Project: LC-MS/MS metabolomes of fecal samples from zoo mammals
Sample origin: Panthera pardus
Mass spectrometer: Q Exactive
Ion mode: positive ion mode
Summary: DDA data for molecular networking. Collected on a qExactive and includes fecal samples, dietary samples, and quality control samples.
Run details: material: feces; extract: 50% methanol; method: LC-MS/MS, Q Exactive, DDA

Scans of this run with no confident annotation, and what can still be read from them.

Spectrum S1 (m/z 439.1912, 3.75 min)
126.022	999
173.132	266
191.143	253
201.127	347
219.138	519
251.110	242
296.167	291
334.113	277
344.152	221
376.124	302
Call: Tentative formulas, best first: C18H35N2O6S2+ 0.29. Low-mass fragments fit 173.132 C13H17+.

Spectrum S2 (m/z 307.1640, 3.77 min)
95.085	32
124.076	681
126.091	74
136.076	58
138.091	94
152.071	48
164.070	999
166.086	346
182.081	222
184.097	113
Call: Ion formula probably C16H23N2O4+. This ion alone may not settle the call. Estimated probability 0.85.
Peak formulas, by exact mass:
- 184.097 C9H14NO3+
- 182.081 C9H12NO3+
- 166.086 C9H12NO2+
- 164.070 C9H10NO2+
- 152.071 C8H10NO2+
- 138.091 C8H12NO+
- 136.076 C8H10NO+
- 126.091 C7H12NO+
- 124.076 C7H10NO+

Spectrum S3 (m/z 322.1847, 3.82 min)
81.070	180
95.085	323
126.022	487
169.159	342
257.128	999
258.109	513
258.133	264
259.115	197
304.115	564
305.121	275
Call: Ion formula probably C14H28NO7+. The call may need more than this one scan.

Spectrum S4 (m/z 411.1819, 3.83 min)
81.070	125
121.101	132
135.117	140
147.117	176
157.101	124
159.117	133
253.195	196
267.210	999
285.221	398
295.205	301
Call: Tentative formulas, best first: C21H31O6S+ 0.42. Low-mass fragments fit 159.117 C12H15+, 157.101 C12H13+, 147.117 C11H15+, 135.117 C10H15+, 121.101 C9H13+, 81.070 C6H9+.

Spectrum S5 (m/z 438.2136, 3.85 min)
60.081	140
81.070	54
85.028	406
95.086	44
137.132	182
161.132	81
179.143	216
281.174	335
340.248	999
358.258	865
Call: Ion formula probably C19H36NO8S+. Estimated probability 0.66.
Peak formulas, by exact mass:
- 358.258 C19H36NO5+ (loss of SO3)
- 340.248 C19H34NO4+ (loss of H2O4S)
- 281.174 C16H25O4+
- 179.143 C12H19O+
- 161.132 C12H17+
- 137.132 C10H17+
- 95.086 C7H11+
- 85.028 C4H5O2+
- 81.070 C6H9+
- 60.081 C3H10N+

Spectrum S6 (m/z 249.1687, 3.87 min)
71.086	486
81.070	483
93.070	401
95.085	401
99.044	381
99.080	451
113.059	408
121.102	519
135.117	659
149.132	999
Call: Ion formula probably C12H25O5+. Estimated probability 0.80.
Peak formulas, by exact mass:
- 149.132 C11H17+
- 135.117 C10H15+
- 121.102 C9H13+
- 113.059 C6H9O2+
- 99.080 C6H11O+
- 99.044 C5H7O2+
- 95.085 C7H11+
- 93.070 C7H9+
- 81.070 C6H9+
- 71.086 C5H11+

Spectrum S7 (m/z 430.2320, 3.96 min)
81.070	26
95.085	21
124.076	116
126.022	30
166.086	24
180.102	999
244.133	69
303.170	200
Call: Ion formula probably C23H32N3O5+. Estimated probability 0.85.
Peak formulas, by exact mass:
- 303.170 C17H23N2O3+
- 244.133 C15H18NO2+
- 180.102 C10H14NO2+
- 124.076 C7H10NO+

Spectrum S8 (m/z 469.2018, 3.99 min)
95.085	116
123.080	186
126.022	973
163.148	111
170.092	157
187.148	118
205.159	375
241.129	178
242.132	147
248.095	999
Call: Low-mass fragments fit 170.092 C7H12N3O2+, 163.148 C12H19+, 123.080 C8H11O+, 95.085 C7H11+.
